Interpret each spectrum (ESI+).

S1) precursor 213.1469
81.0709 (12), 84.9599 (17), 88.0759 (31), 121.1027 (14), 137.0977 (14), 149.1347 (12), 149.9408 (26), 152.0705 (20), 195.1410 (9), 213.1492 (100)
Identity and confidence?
Best ion formula, uncertain: C12H21O3+. Some main peaks are unassigned, so the spectrum may be mixed. Retention time: 3.4 min.

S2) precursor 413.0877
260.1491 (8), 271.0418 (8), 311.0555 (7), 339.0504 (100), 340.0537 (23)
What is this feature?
C21H17O9+; most likely C21H16O9 as [M+H]+. No structure assigned. Retention time: 3.4 min.

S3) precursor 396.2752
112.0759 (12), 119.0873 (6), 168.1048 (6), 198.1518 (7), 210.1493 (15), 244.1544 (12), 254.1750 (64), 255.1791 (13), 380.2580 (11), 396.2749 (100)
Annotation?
Best ion formula, uncertain: C22H38NO5+. Retention time: 3.5 min.
Ranked candidates for C22H34O5 [M+NH4]+: Pleuromutilin, C=CC1(C)CC(OC(=O)CO)C2(C)C(C)CCC3(CCC(=O)C32)C(C)C1O (0.10); none of these (0.90)

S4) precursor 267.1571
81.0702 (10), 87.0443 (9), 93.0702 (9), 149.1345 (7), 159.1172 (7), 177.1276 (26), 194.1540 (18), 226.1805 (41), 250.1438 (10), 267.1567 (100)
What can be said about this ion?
Best ion formula, uncertain: C13H24NaO4+. Retention time: 3.4 min.

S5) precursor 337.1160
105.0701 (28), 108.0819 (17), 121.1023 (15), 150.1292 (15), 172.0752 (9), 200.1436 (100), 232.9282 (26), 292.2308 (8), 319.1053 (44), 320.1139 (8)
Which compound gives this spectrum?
Precursor loses H2O to 319.1053. C17H18N2NaO4+; most likely C17H18N2O4 as [M+Na]+. No structure assigned. A better scan would help confirm this. Retention time: 3.5 min.

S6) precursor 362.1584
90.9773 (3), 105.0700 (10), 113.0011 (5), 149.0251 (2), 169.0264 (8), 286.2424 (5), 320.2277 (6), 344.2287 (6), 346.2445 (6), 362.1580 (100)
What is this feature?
By mass alone: 105.0700 C8H9+. No confident formula. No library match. Retention time: 3.5 min.

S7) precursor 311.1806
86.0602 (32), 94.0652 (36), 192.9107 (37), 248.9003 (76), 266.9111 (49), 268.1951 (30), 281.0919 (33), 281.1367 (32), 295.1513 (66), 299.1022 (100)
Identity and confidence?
By mass alone: 94.0652 C6H8N+, 86.0602 C4H8NO+. No confident formula. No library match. Retention time: 3.4 min.

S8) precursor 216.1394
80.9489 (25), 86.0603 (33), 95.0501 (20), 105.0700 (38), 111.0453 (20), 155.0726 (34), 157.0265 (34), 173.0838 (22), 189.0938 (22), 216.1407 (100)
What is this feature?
By mass alone: 105.0700 C8H9+, 95.0501 C6H7O+, 86.0603 C4H8NO+. No confident formula. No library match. Retention time: 3.5 min.

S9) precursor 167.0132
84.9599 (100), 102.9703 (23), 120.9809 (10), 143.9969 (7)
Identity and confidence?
Reads as inorganic or metal-containing ion. Retention time: 3.5 min.

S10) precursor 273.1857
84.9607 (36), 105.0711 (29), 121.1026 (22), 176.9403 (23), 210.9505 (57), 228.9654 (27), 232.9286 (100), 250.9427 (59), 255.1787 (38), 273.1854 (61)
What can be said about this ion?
Best ion formula, uncertain: C18H25O2+. Another ion of the same compound would help confirm this. Some main peaks are unassigned, so the spectrum may be mixed. Retention time: 3.5 min.

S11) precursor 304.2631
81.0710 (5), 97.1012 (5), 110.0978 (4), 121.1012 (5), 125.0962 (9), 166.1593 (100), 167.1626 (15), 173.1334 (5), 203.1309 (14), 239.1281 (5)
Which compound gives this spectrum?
Best ion formula, uncertain: C20H34NO+. A better scan would help confirm this. Retention time: 3.5 min.

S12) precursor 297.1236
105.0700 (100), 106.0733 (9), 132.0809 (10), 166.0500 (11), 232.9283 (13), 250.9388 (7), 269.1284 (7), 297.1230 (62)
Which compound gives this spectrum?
Best ion formula, uncertain: C17H17N2O3+. Retention time: 3.4 min.
Ranked candidates: CCc1cc(=O)oc2nc(CCc3ccccc3)[nH]c(=O)c12 as [M+H]+ (0.05); COc1cc2c(cc1O)N=CC1CC3C=CC=CC3N1C2=O as [M+H]+ (0.04); O=C(O)C1=CC(=CC=NCCc2ccccc2)CC(C(=O)O)N1 as [M+H-H2O]+ (0.04); none of these (0.87)

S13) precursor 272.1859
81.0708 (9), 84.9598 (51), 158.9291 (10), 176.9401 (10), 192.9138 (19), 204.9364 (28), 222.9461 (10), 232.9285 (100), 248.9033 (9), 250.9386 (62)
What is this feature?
Reads as inorganic or metal-containing ion. Retention time: 3.4 min.

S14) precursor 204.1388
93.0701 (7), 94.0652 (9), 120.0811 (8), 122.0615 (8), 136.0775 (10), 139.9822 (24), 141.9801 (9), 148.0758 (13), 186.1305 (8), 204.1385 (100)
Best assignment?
Precursor loses C4H8 to 148.0758. Best ion formula, uncertain: C13H18NO+. Another ion of the same compound would help confirm this. Retention time: 3.5 min.

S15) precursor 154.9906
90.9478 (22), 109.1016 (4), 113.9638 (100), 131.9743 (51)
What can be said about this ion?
Reads as iron adduct ion (FeC4H7N2O+). Retention time: 3.4 min.

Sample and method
Organism: Zea mays
Acquired on: Q-Exactive
Preparation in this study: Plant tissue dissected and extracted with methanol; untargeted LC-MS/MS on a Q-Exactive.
Extract: methanol
Treatment: untreated control
Material: corn plant tissue
Data set: Corn-Bacillus Interaction V
MassIVE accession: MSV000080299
